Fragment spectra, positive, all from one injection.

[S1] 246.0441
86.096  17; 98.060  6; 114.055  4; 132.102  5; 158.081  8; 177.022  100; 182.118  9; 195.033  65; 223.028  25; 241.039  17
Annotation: Likely calcium adduct ion: CaC11H12NO3+. Retention time: 2.2 min.

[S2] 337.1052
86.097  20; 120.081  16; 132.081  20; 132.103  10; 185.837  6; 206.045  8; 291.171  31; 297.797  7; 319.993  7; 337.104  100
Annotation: Low-mass fragments fit 132.103 C6H14NO2+, 132.081 C9H10N+, 120.081 C8H10N+, 86.097 C5H12N+. Commonly read as 120.081 (phenylalanine immonium), 86.097 (leucine or isoleucine immonium), though other structures fit. Formula: undetermined. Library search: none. Retention time: 2.6 min.

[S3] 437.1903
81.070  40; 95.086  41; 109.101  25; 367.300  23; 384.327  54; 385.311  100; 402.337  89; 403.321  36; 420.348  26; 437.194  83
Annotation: Low-mass fragments fit 109.101 C8H13+, 95.086 C7H11+, 81.070 C6H9+. Formula: undetermined. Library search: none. Retention time: 5.2 min.

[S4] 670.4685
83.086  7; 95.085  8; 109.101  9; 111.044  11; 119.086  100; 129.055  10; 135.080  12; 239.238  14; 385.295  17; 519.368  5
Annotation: C40H64NO7+; most likely C40H60O7 as [M+NH4]+. No structure assigned. Retention time: 6.2 min.
Peaks:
- 519.368 = C31H51O6+
- 385.295 = C22H41O5+
- 239.238 = C16H31O+
- 135.080 = C9H11O+
- 129.055 = C6H9O3+
- 119.086 = C9H11+
- 111.044 = C6H7O2+
- 109.101 = C8H13+
- 95.085 = C7H11+
- 83.086 = C6H11+

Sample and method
Organism: Bacillus subtilis
Mass spectrometer: Q Exactive
Data set: Bacillus-Fungus interaction IV
MassIVE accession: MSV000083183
